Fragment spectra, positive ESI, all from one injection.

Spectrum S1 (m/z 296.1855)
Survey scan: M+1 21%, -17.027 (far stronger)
mz=57.0708 y=19 id=C4H9+
mz=59.0500 y=16 id=C3H7O+
mz=69.0117 y=15
mz=81.0706 y=14 id=C6H9+
mz=87.0447 y=16 id=C4H7O2+
mz=95.0860 y=12 id=C7H11+
mz=101.0602 y=16 id=C5H9O2+ (loss of C11H17NO2)
mz=141.1275 y=17 id=C9H17O+ (loss of C7H9NO3)
mz=149.0235 y=100 id=C8H5O3+ (loss of C8H21NO)
mz=278.2199 y=21
Call: Ion C16H26NO4+, likely [M+NH4]+ of C16H22O4; structure open. Elutes at 3.0 min. CE 30.
Possible structures for C16H22O4 [M+NH4]+ (probability): Dibutyl phthalate, CCCCOC(=O)c1ccccc1C(=O)OCCCC: 0.08 | Octyl hydrogen phthalate, CCCCCCCCOC(=O)c1ccccc1C(=O)O: 0.06 | MEHP, CCCCC(CC)COC(=O)c1ccccc1C(=O)O: 0.05 | something else: 0.81

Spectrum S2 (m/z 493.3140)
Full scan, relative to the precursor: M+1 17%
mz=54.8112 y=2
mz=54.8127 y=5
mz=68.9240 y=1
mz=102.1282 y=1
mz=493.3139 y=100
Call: Composition C26H46NaO7+; not identified further. Another ion of the same compound would help confirm this. Elutes at 3.0 min. CE 30.

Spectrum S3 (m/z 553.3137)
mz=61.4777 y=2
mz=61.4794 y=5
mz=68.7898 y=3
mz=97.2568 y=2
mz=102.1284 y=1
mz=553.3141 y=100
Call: Tentative composition C28H50KO8+. Another ion of the same compound would help confirm this. Elutes at 3.0 min. CE 30.

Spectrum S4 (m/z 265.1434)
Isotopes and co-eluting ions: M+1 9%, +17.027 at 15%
mz=57.0708 y=3
mz=149.0235 y=100 id=C8H5O3+ (loss of C7H16O)
Call: Ion C15H21O4+, likely [M+H]+ of C15H20O4; structure open. Likely class: Benzene and substituted derivatives. Elutes at 3.0 min. CE 30.
Possible structures for C15H20O4 [M+H]+ (probability): 2-heptoxycarbonylbenzoic acid, CCCCCCCOC(=O)c1ccccc1C(=O)O: 0.20 | something else: 0.80

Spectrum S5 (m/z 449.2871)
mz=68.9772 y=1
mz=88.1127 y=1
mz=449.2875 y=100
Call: Composition C24H42NaO6+; not identified further. Another ion of the same compound would help confirm this. Elutes at 3.0 min. CE 30.

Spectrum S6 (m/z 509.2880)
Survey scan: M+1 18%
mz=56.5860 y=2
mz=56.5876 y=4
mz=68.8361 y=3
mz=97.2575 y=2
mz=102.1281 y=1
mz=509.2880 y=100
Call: Composition C26H46KO7+; not identified further. Another ion of the same compound would help confirm this. Elutes at 3.0 min. CE 30.

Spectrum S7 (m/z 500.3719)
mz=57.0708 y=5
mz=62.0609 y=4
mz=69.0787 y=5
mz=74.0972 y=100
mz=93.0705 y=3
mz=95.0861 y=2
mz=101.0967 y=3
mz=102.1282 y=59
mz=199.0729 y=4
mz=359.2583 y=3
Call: By mass alone: 102.1282 C6H16N+, 74.0972 C4H12N+. Ranked ion formulas (unconfirmed): C31H50NO4+ (score 0.25, explains 78%). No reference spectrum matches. Elutes at 3.1 min. CE 30.

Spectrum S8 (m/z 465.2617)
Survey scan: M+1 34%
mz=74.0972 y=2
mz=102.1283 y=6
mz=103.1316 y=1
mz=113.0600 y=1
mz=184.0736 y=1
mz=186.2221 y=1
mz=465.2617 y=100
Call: Composition C24H42KO6+; not identified further. Another ion of the same compound would help confirm this. Elutes at 3.1 min. CE 30.

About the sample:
Organism or sample type: Homo sapiens
Acquired on: Thermo Q Exactive Orbitrap
Extract: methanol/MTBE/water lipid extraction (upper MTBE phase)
Strain: MiaPaCa-2
Material: pancreatic cancer cells
Sample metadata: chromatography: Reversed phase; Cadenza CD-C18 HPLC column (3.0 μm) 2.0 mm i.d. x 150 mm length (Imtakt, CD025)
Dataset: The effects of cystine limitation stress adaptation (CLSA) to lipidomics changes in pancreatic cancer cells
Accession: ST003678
